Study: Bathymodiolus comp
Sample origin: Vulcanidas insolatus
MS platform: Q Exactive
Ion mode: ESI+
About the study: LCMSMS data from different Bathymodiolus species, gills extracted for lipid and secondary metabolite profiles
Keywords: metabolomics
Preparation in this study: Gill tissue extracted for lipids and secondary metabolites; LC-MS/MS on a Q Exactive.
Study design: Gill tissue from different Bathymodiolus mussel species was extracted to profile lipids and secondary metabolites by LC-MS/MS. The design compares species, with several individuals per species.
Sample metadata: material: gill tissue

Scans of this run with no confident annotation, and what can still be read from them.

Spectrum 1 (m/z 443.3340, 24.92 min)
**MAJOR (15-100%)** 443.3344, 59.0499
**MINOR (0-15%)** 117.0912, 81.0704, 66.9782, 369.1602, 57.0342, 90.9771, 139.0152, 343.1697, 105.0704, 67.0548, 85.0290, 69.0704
Tentative composition C23H48NaO6+.
Structure candidates for C23H48O6 [M+Na]+, most likely first: CCCCCCCCOC(C)COC(C)COC(C)COC(C)COC(C)CO, p=0.09; CCCCCCCCOCC(C)OCC(C)OCC(C)OCC(C)OCC(C)O (in silico), p=0.07; CCCCOCC(C)OCC(C)OCC(C)OCC(C)OCC(C)OCCCC, p=0.04; not listed, p=0.80

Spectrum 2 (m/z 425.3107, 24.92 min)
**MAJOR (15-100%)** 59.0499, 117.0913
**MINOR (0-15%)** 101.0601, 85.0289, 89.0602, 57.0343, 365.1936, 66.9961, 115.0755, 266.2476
[M+H]+ of C21H44O8, probably PPG (7), CC(O)COC(C)COC(C)COC(C)COC(C)COC(C)COC(C)CO. Likely class: Organooxygen compounds.
Structure candidates for C21H44O8 [M+H]+, most likely first: PPG (7), CC(O)COC(C)COC(C)COC(C)COC(C)COC(C)COC(C)CO, p=0.71; not listed, p=0.29

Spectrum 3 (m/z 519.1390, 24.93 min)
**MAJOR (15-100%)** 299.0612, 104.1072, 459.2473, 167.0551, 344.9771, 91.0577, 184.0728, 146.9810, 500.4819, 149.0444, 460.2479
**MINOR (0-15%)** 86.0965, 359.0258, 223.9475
Likely siloxane background ion. This scan alone may not settle the call.

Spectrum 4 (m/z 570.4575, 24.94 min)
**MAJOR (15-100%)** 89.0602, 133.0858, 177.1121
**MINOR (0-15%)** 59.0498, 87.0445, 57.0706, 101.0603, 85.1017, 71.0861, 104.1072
Tentative composition C29H64NO9+.
Structure candidates for C29H60O9 [M+NH4]+, most likely first: CCCCCCCCCCCCCOCCOCCOCCOCCOCCOCCOCCOCCO, p=0.13; CCCCCCCCCCCCOCC(C)OCCOCCOCCOCCOCCOCCOCCO, p=0.04; not listed, p=0.83

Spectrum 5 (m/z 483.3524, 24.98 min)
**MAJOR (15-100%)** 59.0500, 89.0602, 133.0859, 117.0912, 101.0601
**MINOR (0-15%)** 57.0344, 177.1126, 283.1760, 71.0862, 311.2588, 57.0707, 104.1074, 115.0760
[M+H]+ of C24H50O9; probably PPG (8), CC(O)COC(C)COC(C)COC(C)COC(C)COC(C)COC(C)COC(C)CO or a near isomer. Likely class: Organooxygen compounds.
Structure candidates for C24H50O9 [M+H]+, most likely first: PPG (8), CC(O)COC(C)COC(C)COC(C)COC(C)COC(C)COC(C)COC(C)CO, p=0.25; CC(O)COC(C)COC(C)COC(C)COCC(C)OCC(C)OCC(C)OCC(C)O, p=0.12; not listed, p=0.63

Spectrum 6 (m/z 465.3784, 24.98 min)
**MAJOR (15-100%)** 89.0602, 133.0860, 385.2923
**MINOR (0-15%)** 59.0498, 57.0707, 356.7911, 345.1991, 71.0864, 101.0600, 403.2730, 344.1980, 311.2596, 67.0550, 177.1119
Assigned ions: 101.0600 C5H9O2+, 71.0864 C5H11+, 67.0550 C5H7+, 59.0498 C3H7O+, 57.0707 C4H9+. Ion C25H53O7+, likely [M+H]+ of C25H52O7; structure open.
Structure candidates for C25H52O7 [M+H]+, most likely first: CCCCCCCCCCCCCOCCOCCOCCOCCOCCOCCO, p=0.34; CCCCCCCCCCCCOCC(C)OCCOCCOCCOCCOCCO (in silico), p=0.03; CCCCCCCCCCCCOCCCOCCOCCOCCOCCOCCO (in silico), p=0.03; not listed, p=0.60

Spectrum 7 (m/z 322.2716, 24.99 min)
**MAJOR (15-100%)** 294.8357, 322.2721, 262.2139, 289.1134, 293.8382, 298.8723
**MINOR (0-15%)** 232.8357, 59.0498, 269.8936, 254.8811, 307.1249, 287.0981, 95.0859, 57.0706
By mass alone: 95.0859 C7H11+, 59.0498 C3H7O+, 57.0706 C4H9+. Formula: undetermined. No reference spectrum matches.

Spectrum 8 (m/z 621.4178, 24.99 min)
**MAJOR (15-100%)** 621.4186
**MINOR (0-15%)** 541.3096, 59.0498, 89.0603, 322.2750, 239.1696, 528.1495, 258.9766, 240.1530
Ion formula C30H62NaO11+; adduct and structure open. Another ion of the same compound would help confirm this.

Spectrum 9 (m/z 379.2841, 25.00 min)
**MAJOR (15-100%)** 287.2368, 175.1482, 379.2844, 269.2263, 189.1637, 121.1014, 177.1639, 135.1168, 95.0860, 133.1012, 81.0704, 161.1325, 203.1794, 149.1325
Ion formula C23H39O4+; adduct and structure open. Likely class: Glycerolipids.

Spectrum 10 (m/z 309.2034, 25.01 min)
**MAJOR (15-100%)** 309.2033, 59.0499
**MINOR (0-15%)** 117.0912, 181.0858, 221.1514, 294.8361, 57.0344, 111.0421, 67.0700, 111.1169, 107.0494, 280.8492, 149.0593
Assigned ions: 221.1514 C12H22NaO2+, 117.0912 C6H13O2+, 111.0421 C4H8NaO2+, 59.0499 C3H7O+, 57.0344 C3H5O+. [M+Na]+ of C16H30O4; best candidate, uncertain: 2,2,4-Trimethyl-1,3-pentadienol diisobutyrate, CC(C)C(=O)OCC(C)(C)C(OC(=O)C(C)C)C(C)C.
Structure candidates for C16H30O4 [M+Na]+, most likely first: 2,2,4-Trimethyl-1,3-pentadienol diisobutyrate, CC(C)C(=O)OCC(C)(C)C(OC(=O)C(C)C)C(C)C, p=0.52; not listed, p=0.48

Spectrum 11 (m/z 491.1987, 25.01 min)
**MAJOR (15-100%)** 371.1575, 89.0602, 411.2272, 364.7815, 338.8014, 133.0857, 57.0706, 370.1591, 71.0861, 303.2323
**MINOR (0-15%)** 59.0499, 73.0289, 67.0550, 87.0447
By mass alone: 89.0602 C4H9O2+, 71.0861 C5H11+, 59.0499 C3H7O+. Formula: undetermined. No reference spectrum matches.

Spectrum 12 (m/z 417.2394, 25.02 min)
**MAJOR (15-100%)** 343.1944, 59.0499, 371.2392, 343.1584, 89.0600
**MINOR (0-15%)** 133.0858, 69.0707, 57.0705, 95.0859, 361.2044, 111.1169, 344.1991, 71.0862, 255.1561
By mass alone: 95.0859 C7H11+, 89.0600 C4H9O2+, 57.0705 C4H9+. Formula: undetermined. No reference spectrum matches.

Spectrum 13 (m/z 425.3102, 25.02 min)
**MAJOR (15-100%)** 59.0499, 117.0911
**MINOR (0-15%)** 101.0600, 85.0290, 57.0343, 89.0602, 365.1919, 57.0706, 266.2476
Peaks explained: 117.0911 C6H13O2+, 59.0499 C3H7O+. [M+H]+ of C21H44O8, probably PPG (7), CC(O)COC(C)COC(C)COC(C)COC(C)COC(C)COC(C)CO. Likely class: Organooxygen compounds.
Structure candidates for C21H44O8 [M+H]+, most likely first: PPG (7), CC(O)COC(C)COC(C)COC(C)COC(C)COC(C)COC(C)CO, p=0.71; not listed, p=0.29

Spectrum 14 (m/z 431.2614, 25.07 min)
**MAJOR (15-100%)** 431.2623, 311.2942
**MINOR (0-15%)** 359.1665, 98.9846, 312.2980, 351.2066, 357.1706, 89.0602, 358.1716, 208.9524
Ion formula C20H40NaO8+; adduct and structure open. Another ion of the same compound would help confirm this.

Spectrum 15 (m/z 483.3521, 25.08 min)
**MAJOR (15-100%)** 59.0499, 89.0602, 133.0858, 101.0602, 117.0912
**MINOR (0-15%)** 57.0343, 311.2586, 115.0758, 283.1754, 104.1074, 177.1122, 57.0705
[M+H]+ of C24H50O9; probably PPG (8), CC(O)COC(C)COC(C)COC(C)COC(C)COC(C)COC(C)COC(C)CO or a near isomer. Likely class: Organooxygen compounds.
Structure candidates for C24H50O9 [M+H]+, most likely first: PPG (8), CC(O)COC(C)COC(C)COC(C)COC(C)COC(C)COC(C)COC(C)CO, p=0.25; CC(O)COC(C)COC(C)COC(C)COCC(C)OCC(C)OCC(C)OCC(C)O, p=0.12; not listed, p=0.63

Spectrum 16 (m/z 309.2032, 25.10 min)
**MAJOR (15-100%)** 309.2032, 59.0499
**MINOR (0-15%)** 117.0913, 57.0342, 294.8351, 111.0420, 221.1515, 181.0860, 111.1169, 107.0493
[M+Na]+ of C16H30O4; best candidate, uncertain: 2,2,4-Trimethyl-1,3-pentadienol diisobutyrate, CC(C)C(=O)OCC(C)(C)C(OC(=O)C(C)C)C(C)C.
Structure candidates for C16H30O4 [M+Na]+, most likely first: 2,2,4-Trimethyl-1,3-pentadienol diisobutyrate, CC(C)C(=O)OCC(C)(C)C(OC(=O)C(C)C)C(C)C, p=0.52; not listed, p=0.48

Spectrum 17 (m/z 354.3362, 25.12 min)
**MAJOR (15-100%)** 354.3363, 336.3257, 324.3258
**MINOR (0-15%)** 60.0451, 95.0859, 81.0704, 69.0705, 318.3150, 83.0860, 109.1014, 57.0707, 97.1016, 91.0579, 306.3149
Losses from the precursor: H2O to 336.3257, CH2O to 324.3258. Fragments: 109.1014 C8H13+, 95.0859 C7H11+, 83.0860 C6H11+, 81.0704 C6H9+, 69.0705 C5H9+, 60.0451 C2H6NO+. Ion C22H44NO2+, likely [M+H]+ of C22H43NO2; structure open.

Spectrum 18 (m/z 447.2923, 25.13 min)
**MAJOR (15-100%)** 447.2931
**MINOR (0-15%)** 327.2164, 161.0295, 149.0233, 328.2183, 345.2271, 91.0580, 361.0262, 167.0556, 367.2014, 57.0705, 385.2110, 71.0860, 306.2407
Ion formula C21H44NaO8+; adduct and structure open. Another ion of the same compound would help confirm this.

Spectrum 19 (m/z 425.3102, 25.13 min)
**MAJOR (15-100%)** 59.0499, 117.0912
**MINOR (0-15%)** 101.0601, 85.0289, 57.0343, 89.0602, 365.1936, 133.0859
Main product ions: 117.0912 C6H13O2+, 59.0499 C3H7O+. [M+H]+ of C21H44O8, probably PPG (7), CC(O)COC(C)COC(C)COC(C)COC(C)COC(C)COC(C)CO. Likely class: Organooxygen compounds.
Structure candidates for C21H44O8 [M+H]+, most likely first: PPG (7), CC(O)COC(C)COC(C)COC(C)COC(C)COC(C)COC(C)CO, p=0.71; not listed, p=0.29

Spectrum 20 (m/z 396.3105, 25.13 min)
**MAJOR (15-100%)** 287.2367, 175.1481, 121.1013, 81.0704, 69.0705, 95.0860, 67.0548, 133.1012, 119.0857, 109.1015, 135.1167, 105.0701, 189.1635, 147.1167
Main product ions: 175.1481 C13H19+, 121.1013 C9H13+, 81.0704 C6H9+. Ion formula C23H42NO4+; adduct and structure open.

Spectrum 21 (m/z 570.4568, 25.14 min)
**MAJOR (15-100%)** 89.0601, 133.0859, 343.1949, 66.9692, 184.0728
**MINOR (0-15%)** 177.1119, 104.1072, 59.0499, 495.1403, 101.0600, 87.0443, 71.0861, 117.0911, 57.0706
Tentative composition C29H64NO9+.
Structure candidates for C29H60O9 [M+NH4]+, most likely first: CCCCCCCCCCCCCOCCOCCOCCOCCOCCOCCOCCOCCO, p=0.12; CCCCCCCCCCCCOCC(C)OCCOCCOCCOCCOCCOCCOCCO, p=0.04; not listed, p=0.84

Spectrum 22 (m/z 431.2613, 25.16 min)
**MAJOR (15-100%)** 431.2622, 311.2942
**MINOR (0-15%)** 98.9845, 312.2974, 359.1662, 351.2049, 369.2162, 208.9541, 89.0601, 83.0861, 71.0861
Tentative composition C20H40NaO8+. Another ion of the same compound would help confirm this.

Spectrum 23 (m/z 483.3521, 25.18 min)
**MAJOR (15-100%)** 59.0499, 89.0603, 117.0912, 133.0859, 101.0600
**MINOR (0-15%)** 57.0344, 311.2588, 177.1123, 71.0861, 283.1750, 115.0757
[M+H]+ of C24H50O9; probably PPG (8), CC(O)COC(C)COC(C)COC(C)COC(C)COC(C)COC(C)COC(C)CO or a near isomer. Likely class: Organooxygen compounds.
Structure candidates for C24H50O9 [M+H]+, most likely first: PPG (8), CC(O)COC(C)COC(C)COC(C)COC(C)COC(C)COC(C)COC(C)CO, p=0.25; CC(O)COC(C)COC(C)COC(C)COCC(C)OCC(C)OCC(C)OCC(C)O, p=0.12; not listed, p=0.63

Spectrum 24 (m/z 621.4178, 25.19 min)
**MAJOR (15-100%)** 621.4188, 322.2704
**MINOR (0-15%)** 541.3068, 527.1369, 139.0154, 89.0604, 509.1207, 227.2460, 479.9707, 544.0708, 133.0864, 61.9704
Ion formula C30H62NaO11+; adduct and structure open. Another ion of the same compound would help confirm this.

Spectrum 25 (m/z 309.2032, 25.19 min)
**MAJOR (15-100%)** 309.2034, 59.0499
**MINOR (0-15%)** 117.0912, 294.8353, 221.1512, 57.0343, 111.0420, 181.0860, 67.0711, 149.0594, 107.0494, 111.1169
[M+Na]+ of C16H30O4; best candidate, uncertain: 2,2,4-Trimethyl-1,3-pentadienol diisobutyrate, CC(C)C(=O)OCC(C)(C)C(OC(=O)C(C)C)C(C)C.
Structure candidates for C16H30O4 [M+Na]+, most likely first: 2,2,4-Trimethyl-1,3-pentadienol diisobutyrate, CC(C)C(=O)OCC(C)(C)C(OC(=O)C(C)C)C(C)C, p=0.52; not listed, p=0.48

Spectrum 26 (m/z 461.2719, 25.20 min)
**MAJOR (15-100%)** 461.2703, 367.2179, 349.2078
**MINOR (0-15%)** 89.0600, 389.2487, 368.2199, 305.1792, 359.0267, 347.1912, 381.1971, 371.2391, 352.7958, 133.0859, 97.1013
By mass alone: 133.0859 C6H13O3+, 89.0600 C4H9O2+. Formula: undetermined. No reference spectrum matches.

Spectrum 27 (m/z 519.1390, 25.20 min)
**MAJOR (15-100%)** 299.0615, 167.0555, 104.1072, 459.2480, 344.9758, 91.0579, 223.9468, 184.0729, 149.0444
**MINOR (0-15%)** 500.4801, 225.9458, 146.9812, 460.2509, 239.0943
Likely siloxane background ion.

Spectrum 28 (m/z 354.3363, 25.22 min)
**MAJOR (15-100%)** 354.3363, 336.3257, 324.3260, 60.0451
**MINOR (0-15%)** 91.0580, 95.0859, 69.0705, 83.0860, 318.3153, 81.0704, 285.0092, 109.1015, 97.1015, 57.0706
Losses from the precursor: H2O to 336.3257, CH2O to 324.3260, 2 H2O to 318.3153. Ion formula C22H44NO2+; adduct and structure open.

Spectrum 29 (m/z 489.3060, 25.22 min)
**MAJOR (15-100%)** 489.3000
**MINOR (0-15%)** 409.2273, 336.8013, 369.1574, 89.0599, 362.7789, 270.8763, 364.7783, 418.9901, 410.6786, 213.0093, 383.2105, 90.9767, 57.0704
By mass alone: 89.0599 C4H9O2+, 57.0704 C4H9+. Formula: undetermined. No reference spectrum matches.
